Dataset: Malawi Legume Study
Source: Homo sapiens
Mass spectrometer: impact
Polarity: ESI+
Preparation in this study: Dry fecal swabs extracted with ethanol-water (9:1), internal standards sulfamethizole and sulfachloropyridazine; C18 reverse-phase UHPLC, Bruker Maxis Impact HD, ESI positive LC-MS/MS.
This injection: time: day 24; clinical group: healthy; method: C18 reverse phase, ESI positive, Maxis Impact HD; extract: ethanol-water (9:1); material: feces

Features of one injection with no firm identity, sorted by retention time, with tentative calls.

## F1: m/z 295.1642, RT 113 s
strong (>30%): 136.074
medium (5-30%): 91.055 [C7H7+] 119.047 120.073 130.084 137.066 150.079 160.991 171.029 180.009 189.042 200.996 204.053 231.081 232.096 [C13H14NO3+ loss of C2H9NO] 278.139 [C15H20NO4+ loss of NH3]
weak (<5%): 127.043 129.057 186.993 200.173 203.099 255.003 257.257 282.108 286.279
Assignment: Likely formula C15H22N2O4 ([M+H]+, ion C15H23N2O4+).

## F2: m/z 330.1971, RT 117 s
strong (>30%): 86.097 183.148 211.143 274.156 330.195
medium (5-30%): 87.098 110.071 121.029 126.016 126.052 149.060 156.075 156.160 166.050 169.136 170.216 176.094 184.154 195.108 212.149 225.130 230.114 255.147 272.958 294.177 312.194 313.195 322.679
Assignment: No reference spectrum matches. No formula scored well. Precursor loses 2 H2O to 294.177. Low-mass fragments fit 86.097 C5H12N+. Commonly read as 86.097 (leucine or isoleucine immonium), though other structures fit.

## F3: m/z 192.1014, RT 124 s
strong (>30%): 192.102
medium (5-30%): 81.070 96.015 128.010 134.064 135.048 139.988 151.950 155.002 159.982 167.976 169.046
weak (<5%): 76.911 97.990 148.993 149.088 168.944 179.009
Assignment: Composition C11H14NO2+; not identified further. A better scan would help confirm this.

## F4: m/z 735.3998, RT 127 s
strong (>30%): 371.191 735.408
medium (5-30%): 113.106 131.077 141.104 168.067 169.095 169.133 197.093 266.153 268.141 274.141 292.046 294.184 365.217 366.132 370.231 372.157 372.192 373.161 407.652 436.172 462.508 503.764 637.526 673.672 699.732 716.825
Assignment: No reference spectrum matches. Ranked ion formulas (unconfirmed): C33H55N10O7S+ (72% of fragment height). Low-mass fragments fit 113.106 C6H13N2+.

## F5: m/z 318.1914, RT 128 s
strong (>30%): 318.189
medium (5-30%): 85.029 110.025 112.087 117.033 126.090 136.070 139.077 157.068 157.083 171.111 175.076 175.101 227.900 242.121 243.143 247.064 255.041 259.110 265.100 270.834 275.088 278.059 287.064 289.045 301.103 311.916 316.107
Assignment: Composition C15H28NO6+; not identified further. A better scan would help confirm this.

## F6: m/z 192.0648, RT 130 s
strong (>30%): 146.060 [C9H8NO+ loss of CH2O2]
medium (5-30%): 132.043 [C8H6NO+ from *C1C(O)=Nc2ccccc21] 147.062 174.054 [C10H8NO2+ loss of H2O] 192.065 [C10H10NO3+ (precursor)]
weak (<5%): 128.053 135.043 [C8H7O2+ loss of C2H3NO]
Assignment: [M+H]+ of C10H9NO3, probably (2-oxo-2,3-dihydro-1H-indol-3-yl)acetic acid, O=C(O)CC1C(O)=Nc2ccccc21.
Structure candidates for C10H9NO3 [M+H]+, most likely first: (2-oxo-2,3-dihydro-1H-indol-3-yl)acetic acid, O=C(O)CC1C(O)=Nc2ccccc21: 78%; 4-hydroxy-1,2-dihydroquinoline-2-carboxylic acid, O=C(O)C1C=C(O)c2ccccc2N1: 3%; other: 19%

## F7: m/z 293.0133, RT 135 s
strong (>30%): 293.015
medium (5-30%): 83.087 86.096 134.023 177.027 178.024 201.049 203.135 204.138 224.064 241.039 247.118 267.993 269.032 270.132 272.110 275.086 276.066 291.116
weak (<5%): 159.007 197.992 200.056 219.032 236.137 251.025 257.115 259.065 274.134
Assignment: Tentative composition C9H10N4NaO2S2+. A better scan would help confirm this.

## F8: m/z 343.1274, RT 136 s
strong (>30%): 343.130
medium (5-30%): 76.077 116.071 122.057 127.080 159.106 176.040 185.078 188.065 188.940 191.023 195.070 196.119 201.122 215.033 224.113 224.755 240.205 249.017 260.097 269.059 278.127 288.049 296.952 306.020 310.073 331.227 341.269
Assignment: Tentative composition C18H19N2O5+. A better scan would help confirm this.

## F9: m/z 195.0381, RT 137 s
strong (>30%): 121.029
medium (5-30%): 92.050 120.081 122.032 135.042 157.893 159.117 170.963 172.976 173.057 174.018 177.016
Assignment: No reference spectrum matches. No formula scored well.

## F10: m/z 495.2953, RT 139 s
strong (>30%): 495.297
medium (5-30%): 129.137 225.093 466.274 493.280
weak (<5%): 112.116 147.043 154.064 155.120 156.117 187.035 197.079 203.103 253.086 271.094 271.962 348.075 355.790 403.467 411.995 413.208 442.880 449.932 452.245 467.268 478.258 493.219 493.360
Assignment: Composition C28H39N4O4+; not identified further. A better scan would help confirm this.

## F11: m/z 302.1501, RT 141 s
strong (>30%): 159.091 [C10H11N2+] 285.123 [C16H17N2O3+ loss of NH3] 302.149 [C16H20N3O3+ (precursor)]
medium (5-30%): 114.056 [C5H8NO2+] 115.063 116.069 130.067 132.080 [C9H10N+] 160.093 171.073 244.076 286.127
weak (<5%): 89.061 132.988 158.089 170.060 [C11H8NO+] 211.023 213.130
Assignment: [M+H]+ of C16H19N3O3; probably trp-pro, NC(Cc1c[nH]c2ccccc12)C(=O)N1CCCC1C(=O)O or a near isomer. A better scan would help confirm this.
Structure candidates for C16H19N3O3 [M+H]+, most likely first: trp-pro, NC(Cc1c[nH]c2ccccc12)C(=O)N1CCCC1C(=O)O: 87%; other: 13%

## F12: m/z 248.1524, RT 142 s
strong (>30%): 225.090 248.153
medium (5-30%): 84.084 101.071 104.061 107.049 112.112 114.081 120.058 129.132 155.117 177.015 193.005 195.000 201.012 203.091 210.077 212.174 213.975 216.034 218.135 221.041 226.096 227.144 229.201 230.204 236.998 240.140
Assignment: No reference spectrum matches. No formula scored well. Low-mass fragments fit 112.112 C7H14N+, 101.071 C4H9N2O+.

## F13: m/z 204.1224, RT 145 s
strong (>30%): 86.097 [C5H12N+] 158.117 [C8H16NO2+ loss of CH2O2]
medium (5-30%): 86.985 100.991 105.003 131.892 132.103 [C6H14NO2+ loss of C3H4O2] 132.926 159.126 162.007 162.112 [C7H16NO3+ loss of C2H2O] 163.032 164.113 167.031 186.118 188.062 192.014 204.124 [C9H18NO4+ (precursor)]
weak (<5%): 133.079
Assignment: Composition C9H18NO4+; not identified further. A better scan would help confirm this.

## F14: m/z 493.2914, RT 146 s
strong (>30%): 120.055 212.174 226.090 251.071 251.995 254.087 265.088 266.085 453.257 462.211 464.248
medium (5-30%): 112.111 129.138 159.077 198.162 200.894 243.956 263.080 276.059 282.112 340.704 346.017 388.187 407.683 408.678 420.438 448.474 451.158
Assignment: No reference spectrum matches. No formula scored well. Low-mass fragments fit 129.138 C7H17N2+, 112.111 C7H14N+.

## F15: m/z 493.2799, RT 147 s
strong (>30%): 493.280 [C28H37N4O4+ (precursor)]
medium (5-30%): 251.071 [C16H11O3+] 265.088
weak (<5%): 112.114 126.054 [C6H8NO2+] 129.140 [C7H17N2+] 146.039 155.114 169.131 172.147 186.081 229.185 230.202 253.087 [C16H13O3+] 266.081 [C16H12NO3+] 282.035 311.718 313.101 322.055 376.047 407.096 413.474 428.207 456.048 462.206 462.873 464.212 464.257 [C27H34N3O4+ loss of CH3N]
Assignment: [M+H]+ of C28H36N4O4; a weak lead is O=C1C2c3cc(ccc3OC2c2ccc(O)cc2)C2CC(O)=NCCCN1CCCCNCCCN2 or something close to it. A better scan would help confirm this.
Structure candidates for C28H36N4O4 [M+H]+, most likely first: O=C1C2c3cc(ccc3OC2c2ccc(O)cc2)C2CC(O)=NCCCN1CCCCNCCCN2: 34%; O=C1CC2NCCCNCCCCN(CCCN1)C(=O)C1c3c(cccc32)OC1c1ccc(O)cc1: 10%; O=C1CC2NCCCNCCCCN(CCCN1)C(=O)C=Cc1ccc(O)c(c1)Oc1ccc2cc1: 5%; other: 51%

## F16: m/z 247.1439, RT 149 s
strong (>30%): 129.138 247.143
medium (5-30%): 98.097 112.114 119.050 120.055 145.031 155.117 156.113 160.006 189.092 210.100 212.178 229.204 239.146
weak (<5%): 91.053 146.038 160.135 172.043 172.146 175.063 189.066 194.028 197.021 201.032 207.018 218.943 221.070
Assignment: Tentative composition C14H19N2O2+. A better scan would help confirm this.

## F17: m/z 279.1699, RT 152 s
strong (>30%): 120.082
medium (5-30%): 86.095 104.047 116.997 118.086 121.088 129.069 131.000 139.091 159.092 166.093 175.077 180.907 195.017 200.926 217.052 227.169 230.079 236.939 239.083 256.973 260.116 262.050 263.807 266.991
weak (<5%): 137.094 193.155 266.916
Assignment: Composition C15H23N2O3+; not identified further. Much of the strong signal is not assigned to this ion.

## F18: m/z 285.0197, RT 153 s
strong (>30%): 156.012 [C6H6NO2S+] 285.022 [C10H10ClN4O2S+ (precursor)]
medium (5-30%): 92.047 108.045 [C6H6NO+] 130.016 [C4H5ClN3+] 157.017
weak (<5%): 158.007 234.044
Assignment: [M+H]+ of C10H9ClN4O2S; best candidate, uncertain: Sulfachloropyridazine, Nc1ccc(S(=O)(=O)Nc2ccc(Cl)nn2)cc1. A better scan would help confirm this.
Structure candidates for C10H9ClN4O2S [M+H]+, most likely first: Sulfachloropyridazine, Nc1ccc(S(=O)(=O)Nc2ccc(Cl)nn2)cc1: 51%; Sulfaclozine, Nc1ccc(S(=O)(=O)Nc2cncc(Cl)n2)cc1: 33%; sulfachlorpyrazine, Nc1ccc(S(=O)(=O)Nc2cnc(Cl)cn2)cc1: 4%; other: 12%

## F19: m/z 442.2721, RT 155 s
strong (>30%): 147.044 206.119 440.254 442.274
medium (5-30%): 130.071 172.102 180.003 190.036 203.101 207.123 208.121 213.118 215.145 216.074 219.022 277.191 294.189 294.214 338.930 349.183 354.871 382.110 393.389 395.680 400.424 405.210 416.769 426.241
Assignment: Tentative composition C25H36N3O4+. A better scan would help confirm this.
